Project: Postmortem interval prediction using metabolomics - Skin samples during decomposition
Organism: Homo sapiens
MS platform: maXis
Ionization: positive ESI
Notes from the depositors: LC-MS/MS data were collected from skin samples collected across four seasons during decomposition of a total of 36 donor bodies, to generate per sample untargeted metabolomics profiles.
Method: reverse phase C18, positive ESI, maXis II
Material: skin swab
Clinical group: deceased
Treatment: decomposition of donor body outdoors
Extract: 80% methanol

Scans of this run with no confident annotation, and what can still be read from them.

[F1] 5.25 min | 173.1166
vs [60-100%]: 173.1164 [C9H17O3+ (precursor)]
s [25-60%]: 109.1009 [C8H13+ loss of CH2O2 + H2O]
m [5-25%]: 81.0649 93.0700 [C7H9+ loss of C2H8O3] 119.0852 [C9H11+ loss of 3 H2O] 126.0996 127.1035 154.0871 155.0957 171.1434
Which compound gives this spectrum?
Ion C9H17O3+, likely [M+H]+ of C9H16O3; structure open. Estimated probability 0.82.
Ranked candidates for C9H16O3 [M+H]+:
  Hexacyclonate, O=C(O)CC1(CO)CCCCC1 (46%)
  other (54%)

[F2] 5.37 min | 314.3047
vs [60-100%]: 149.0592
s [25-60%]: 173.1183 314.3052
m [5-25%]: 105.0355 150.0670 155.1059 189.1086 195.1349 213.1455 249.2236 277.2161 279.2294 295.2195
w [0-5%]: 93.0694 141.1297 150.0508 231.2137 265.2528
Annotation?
Best ion formula, uncertain: C19H40NO2+. A better scan would help confirm this.

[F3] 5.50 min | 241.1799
vs [60-100%]: 163.1460 181.1603 [C12H21O+ loss of C2H4O2]
s [25-60%]: 129.0532 [C6H9O3+] 223.1704 [C14H23O2+ loss of H2O] 241.1788 [C14H25O3+ (precursor)]
m [5-25%]: 93.0666 95.0874 [C7H11+] 111.0463 121.1037 125.0626 129.0120 130.0564 164.0783 164.1489 181.1165 187.1497 [C14H19+ loss of 3 H2O] 205.1425 224.1584
Which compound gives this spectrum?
Best ion formula, uncertain: C14H25O3+. Estimated probability 0.80.

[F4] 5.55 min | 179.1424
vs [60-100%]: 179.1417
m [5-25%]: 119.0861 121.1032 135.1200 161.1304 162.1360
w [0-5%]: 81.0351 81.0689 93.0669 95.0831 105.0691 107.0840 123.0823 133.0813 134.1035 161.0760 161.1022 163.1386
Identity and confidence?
The ion is C12H19O+. A better scan would help confirm this.

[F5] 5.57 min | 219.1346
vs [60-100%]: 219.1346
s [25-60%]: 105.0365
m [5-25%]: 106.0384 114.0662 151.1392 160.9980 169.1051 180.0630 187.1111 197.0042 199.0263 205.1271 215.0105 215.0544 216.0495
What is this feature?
The ion is C12H20NaO2+. Another ion of the same compound would help confirm this. Much of the strong signal is not assigned to this ion.

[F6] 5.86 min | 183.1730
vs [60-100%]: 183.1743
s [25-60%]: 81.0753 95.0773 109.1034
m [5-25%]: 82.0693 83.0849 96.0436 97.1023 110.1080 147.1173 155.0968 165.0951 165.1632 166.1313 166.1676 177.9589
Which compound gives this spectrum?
The ion is C12H23O+. A better scan would help confirm this.

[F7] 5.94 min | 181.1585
vs [60-100%]: 181.1574 [C12H21O+ (precursor)]
s [25-60%]: 163.1485 [C12H19+ loss of H2O]
m [5-25%]: 109.1028 [C8H13+ loss of C4H8O]
w [0-5%]: 83.0858 [C6H11+ loss of C6H10O] 95.0912 97.0701 97.0986 107.0868 [C8H11+ loss of C4H10O] 121.0776 121.1041 122.1032 123.1041 138.1277 163.0609 163.0973 164.0191 164.1092 164.1482
What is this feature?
Ion C12H21O+, likely [M+H]+ of C12H20O; structure open. Estimated probability 0.90.

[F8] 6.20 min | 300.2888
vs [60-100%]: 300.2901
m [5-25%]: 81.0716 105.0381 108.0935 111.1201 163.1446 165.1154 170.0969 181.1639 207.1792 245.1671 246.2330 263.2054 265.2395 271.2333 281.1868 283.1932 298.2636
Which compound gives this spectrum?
Best ion formula, uncertain: C18H38NO2+.

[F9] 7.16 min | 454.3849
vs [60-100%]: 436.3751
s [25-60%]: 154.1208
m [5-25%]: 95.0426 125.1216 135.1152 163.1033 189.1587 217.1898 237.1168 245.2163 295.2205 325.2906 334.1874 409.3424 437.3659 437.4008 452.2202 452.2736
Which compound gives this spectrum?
Best ion formula, uncertain: C27H52NO4+. A better scan would help confirm this.

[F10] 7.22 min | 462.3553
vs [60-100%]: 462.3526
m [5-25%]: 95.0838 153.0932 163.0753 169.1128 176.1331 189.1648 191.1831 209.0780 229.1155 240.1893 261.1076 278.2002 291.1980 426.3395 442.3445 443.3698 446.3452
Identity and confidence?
Best ion formula, uncertain: C26H49NNaO4+. Another ion of the same compound would help confirm this.

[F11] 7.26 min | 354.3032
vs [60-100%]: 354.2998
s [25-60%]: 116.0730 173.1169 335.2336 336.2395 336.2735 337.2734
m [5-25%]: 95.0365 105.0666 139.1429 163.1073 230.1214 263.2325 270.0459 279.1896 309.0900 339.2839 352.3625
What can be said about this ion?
Best ion formula, uncertain: C21H40NO3+. A better scan would help confirm this. Much of the strong signal is not assigned to this ion.

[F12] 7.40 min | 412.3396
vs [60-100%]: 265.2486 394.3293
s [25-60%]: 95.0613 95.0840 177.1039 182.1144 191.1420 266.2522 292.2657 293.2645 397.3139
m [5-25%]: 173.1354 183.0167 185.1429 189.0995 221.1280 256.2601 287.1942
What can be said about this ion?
Precursor loses H2O to 394.3293. Fragments with one fitting formula: 95.0613 C5H7N2+.

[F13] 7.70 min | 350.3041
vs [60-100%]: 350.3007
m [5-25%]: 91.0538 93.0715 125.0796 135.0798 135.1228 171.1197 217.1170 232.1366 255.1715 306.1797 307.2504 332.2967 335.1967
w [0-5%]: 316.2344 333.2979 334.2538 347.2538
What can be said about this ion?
Precursor loses H2O to 332.2967. Fragments with one fitting formula: 93.0715 C7H9+.

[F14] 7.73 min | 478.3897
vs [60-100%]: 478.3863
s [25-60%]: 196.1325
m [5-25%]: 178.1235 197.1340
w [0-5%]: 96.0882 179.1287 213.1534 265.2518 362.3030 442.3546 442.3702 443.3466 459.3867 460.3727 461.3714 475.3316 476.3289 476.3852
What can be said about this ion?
Ranked ion formulas (unconfirmed): C29H52NO4+ (score 0.48, explains 58%).

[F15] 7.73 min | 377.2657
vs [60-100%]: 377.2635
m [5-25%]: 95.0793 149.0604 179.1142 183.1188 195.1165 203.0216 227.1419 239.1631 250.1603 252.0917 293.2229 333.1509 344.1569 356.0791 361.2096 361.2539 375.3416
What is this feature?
Best ion formula, uncertain: C21H38NaO4+. Another ion of the same compound would help confirm this.

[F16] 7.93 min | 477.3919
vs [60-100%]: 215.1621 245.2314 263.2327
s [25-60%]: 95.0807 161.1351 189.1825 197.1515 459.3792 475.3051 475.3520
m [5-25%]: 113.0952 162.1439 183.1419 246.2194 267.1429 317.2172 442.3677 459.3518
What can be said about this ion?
Best ion formula, uncertain: C30H53O4+. Much of the strong signal is not assigned to this ion.

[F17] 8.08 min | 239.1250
vs [60-100%]: 163.0755 [C10H11O2+ loss of C3H8O2]
m [5-25%]: 105.0364 117.0847 163.0415 164.0813 165.9935 178.1243
w [0-5%]: 201.8873
What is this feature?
Ion C13H19O4+, likely [M+H]+ of C13H18O4; structure open. Class: Benzene and substituted derivatives. A better scan would help confirm this. Estimated probability 0.82.
Ranked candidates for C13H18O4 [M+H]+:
  3-(3-hydroxypropoxy)propyl benzoate, O=C(OCCCOCCCO)c1ccccc1 (14%)
  1-(2-hydroxypropoxy)propan-2-yl benzoate, CC(O)COCC(C)OC(=O)c1ccccc1 (7%)
  1-(1-hydroxypropan-2-yloxy)propan-2-yl benzoate, CC(CO)OCC(C)OC(=O)c1ccccc1 (5%)
  2-(2-hydroxypropoxy)propyl benzoate, CC(O)COC(C)COC(=O)c1ccccc1 (5%)
  other (69%)

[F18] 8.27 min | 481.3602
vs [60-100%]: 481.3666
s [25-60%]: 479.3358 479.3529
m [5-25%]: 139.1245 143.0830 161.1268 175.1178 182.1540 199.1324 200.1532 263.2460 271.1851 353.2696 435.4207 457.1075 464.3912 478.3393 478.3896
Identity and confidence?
Fragments with one fitting formula: 139.1245 C8H15N2+.

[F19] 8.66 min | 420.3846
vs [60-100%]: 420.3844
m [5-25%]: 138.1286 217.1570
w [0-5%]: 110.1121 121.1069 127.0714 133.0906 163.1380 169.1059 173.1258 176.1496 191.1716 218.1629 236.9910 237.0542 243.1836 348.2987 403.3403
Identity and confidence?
Best ion formula, uncertain: C27H50NO2+. A better scan would help confirm this.

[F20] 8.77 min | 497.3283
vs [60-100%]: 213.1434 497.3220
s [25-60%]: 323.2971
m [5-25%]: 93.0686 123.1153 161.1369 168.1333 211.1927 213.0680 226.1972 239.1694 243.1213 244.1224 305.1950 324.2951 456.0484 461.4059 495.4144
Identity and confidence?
Best ion formula, uncertain: C29H46NaO5+. Another ion of the same compound would help confirm this. Much of the strong signal is not assigned to this ion.

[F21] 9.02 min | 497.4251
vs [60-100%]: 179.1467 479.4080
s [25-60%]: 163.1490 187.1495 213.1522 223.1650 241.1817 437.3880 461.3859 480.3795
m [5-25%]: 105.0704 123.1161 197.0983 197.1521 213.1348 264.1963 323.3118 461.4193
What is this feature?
Fragments with one fitting formula: 163.1490 C12H19+, 105.0704 C8H9+.

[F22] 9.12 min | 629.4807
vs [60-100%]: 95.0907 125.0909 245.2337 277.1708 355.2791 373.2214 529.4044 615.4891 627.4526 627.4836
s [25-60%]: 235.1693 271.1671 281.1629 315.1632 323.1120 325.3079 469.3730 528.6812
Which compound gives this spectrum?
Best ion formula, uncertain: C37H66NaO6+. Another ion of the same compound would help confirm this.
